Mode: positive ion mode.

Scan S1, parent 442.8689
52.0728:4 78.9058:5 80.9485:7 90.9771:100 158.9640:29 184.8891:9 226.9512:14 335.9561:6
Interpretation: Reads as inorganic or metal-containing ion. Elutes at 6.8 min.

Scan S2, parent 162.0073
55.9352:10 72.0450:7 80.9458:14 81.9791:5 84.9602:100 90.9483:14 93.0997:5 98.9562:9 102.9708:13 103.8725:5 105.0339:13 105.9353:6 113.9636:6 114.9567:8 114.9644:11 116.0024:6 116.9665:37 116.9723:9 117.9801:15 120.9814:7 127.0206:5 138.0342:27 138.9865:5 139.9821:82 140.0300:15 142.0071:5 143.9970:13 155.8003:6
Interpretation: Reads as inorganic or metal-containing ion. Elutes at 1.6 min.

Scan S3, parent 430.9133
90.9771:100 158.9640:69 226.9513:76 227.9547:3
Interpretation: Reads as salt cluster ion (C6H6O12Na7+). Elutes at 0.2 min.

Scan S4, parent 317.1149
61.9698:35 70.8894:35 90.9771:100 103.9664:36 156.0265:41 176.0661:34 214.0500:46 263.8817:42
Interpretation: Best ion formula, uncertain: C16H22KO4+. Another ion of the same compound would help confirm this. Much of the strong signal is not assigned to this ion. Elutes at 5.8 min.

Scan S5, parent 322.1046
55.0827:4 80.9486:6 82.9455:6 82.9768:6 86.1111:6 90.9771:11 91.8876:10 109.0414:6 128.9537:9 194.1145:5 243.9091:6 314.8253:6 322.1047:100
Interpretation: Composition C17H17NNaO4+; not identified further. Another ion of the same compound would help confirm this. Elutes at 4.3 min.

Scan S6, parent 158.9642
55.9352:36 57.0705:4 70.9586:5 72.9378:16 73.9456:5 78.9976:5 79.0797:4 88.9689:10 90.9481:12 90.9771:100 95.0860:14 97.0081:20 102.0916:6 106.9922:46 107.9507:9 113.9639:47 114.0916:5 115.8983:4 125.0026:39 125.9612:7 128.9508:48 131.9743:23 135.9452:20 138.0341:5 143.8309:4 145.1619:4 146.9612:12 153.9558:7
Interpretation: Reads as inorganic or metal-containing ion. This scan alone may not settle the call. Elutes at 4.0 min.

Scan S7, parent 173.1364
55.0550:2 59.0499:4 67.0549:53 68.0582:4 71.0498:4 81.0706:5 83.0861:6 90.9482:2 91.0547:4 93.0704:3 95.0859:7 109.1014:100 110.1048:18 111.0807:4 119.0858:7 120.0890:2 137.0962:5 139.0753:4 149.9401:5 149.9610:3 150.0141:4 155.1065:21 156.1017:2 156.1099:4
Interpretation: Composition C9H18NO2+; not identified further. What was isolated is the M+1 isotope of that ion. Elutes at 2.2 min.

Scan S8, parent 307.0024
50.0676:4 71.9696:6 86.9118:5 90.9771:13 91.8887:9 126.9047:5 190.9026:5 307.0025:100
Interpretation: Composition C10H9ClN4NaO2S+; not identified further. Another ion of the same compound would help confirm this. Elutes at 2.8 min.

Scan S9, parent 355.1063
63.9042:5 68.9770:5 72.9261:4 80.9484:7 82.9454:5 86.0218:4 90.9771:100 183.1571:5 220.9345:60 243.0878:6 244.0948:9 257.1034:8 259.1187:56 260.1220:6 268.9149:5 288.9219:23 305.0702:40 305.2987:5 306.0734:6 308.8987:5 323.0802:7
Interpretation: Composition C14H19N4O5S+; not identified further. This scan alone may not settle the call. Much of the strong signal is not assigned to this ion. Elutes at 3.7 min.

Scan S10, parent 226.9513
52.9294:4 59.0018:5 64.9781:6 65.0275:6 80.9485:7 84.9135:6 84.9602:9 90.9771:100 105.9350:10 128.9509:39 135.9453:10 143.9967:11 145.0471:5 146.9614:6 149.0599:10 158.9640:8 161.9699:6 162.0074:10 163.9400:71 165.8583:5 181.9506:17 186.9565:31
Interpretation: Reads as inorganic or metal-containing ion. Elutes at 1.1 min.

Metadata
MS platform: Q Exactive
Study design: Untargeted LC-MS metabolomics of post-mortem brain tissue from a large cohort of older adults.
Run type: standard
Material: standard mix
Dataset: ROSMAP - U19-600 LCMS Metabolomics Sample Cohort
